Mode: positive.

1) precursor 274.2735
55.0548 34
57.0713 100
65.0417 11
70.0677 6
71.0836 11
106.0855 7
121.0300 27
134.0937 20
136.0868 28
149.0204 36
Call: Best ion formula, uncertain: C16H36NO2+. RT 565 s.

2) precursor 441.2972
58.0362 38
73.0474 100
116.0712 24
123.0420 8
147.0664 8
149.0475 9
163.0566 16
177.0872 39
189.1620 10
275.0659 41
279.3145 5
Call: Best ion formula, uncertain: C26H42NaO4+. A better scan would help confirm this. Some main peaks are unassigned, so the spectrum may be mixed. RT 566 s.

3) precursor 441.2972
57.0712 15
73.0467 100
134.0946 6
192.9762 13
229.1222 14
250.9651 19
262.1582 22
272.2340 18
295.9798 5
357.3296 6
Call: Best ion formula, uncertain: C26H42NaO4+. A better scan would help confirm this. Some main peaks are unassigned, so the spectrum may be mixed. RT 566 s.

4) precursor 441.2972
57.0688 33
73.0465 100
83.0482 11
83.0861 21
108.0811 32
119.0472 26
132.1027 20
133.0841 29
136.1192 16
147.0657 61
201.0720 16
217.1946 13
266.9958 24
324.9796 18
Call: Best ion formula, uncertain: C26H42NaO4+. A better scan would help confirm this. Some main peaks are unassigned, so the spectrum may be mixed. RT 568 s.

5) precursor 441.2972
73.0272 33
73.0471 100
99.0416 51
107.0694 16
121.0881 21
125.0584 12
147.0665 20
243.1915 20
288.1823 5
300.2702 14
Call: Best ion formula, uncertain: C26H42NaO4+. A better scan would help confirm this. RT 568 s.

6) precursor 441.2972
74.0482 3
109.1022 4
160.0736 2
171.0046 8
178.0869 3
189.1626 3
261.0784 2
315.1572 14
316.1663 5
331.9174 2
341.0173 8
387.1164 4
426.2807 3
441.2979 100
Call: Likely formula C26H42O4 ([M+Na]+, ion C26H42NaO4+). RT 568 s.

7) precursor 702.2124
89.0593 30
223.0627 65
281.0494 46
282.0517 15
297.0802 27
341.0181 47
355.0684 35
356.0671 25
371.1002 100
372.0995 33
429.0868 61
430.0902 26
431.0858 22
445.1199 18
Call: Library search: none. Formula: undetermined. Low-mass fragments fit 89.0593 C4H9O2+. RT 569 s.

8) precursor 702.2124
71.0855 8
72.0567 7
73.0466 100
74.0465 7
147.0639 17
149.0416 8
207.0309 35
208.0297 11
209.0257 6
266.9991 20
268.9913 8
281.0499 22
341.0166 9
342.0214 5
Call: Likely siloxane background ion. RT 569 s.

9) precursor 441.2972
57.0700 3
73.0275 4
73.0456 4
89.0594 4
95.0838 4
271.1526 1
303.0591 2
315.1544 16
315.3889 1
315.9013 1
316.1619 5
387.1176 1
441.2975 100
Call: Likely formula C26H42O4 ([M+Na]+, ion C26H42NaO4+). RT 569 s.

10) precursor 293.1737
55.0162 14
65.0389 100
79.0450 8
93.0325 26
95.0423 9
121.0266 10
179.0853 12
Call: Best ion formula, uncertain: C17H25O4+. Class: Benzene and substituted derivatives. RT 570 s.
Peak formulas, by exact mass: 65.0389: C5H5+; 93.0325: C6H5O+; 179.0853: C14H11+ (C3H14O4 lost)
Chance of each structure for C17H24O4 [M+H]+: monoisononyl phthalate, CC(C)CCCCCCOC(=O)c1ccccc1C(=O)O (0.16); 1-O-butyl 2-O-pentyl benzene-1,2-dicarboxylate, CCCCCOC(=O)c1ccccc1C(=O)OCCCC (0.08); none of these (0.76)

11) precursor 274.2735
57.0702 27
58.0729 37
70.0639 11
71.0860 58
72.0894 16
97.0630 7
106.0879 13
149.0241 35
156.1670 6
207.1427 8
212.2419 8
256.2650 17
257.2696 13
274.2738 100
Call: Composition C16H36NO2+; not identified further. RT 570 s.

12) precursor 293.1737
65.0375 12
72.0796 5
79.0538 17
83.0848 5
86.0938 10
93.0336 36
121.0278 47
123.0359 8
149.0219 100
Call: Composition C17H25O4+; not identified further. A better scan would help confirm this. RT 571 s.

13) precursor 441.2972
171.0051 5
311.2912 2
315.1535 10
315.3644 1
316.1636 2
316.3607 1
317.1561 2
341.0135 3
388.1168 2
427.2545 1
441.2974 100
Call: Best ion formula, uncertain: C26H42NaO4+. A better scan would help confirm this. RT 572 s.

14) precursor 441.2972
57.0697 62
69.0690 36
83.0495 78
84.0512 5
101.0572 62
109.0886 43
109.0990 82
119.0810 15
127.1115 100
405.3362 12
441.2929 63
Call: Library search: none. Formula: undetermined. Low-mass fragments fit 119.0810 C4H11N2O2+, 83.0495 C5H7O+, 69.0690 C5H9+, 57.0697 C4H9+. RT 572 s.

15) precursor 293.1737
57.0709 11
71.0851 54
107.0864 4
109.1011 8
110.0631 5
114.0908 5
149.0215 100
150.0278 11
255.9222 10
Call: Composition C17H25O4+; not identified further. A better scan would help confirm this. Some main peaks are unassigned, so the spectrum may be mixed. RT 572 s.

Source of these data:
Organism or sample type: Tunicata
Acquired on: 6545 Q-TOF LC/MS
Study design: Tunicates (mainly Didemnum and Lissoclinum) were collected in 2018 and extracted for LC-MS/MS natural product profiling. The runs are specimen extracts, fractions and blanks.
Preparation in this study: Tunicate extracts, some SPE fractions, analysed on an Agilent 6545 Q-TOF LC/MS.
Method: Agilent 6545 Q-TOF LC/MS
Material: tunicate
Title: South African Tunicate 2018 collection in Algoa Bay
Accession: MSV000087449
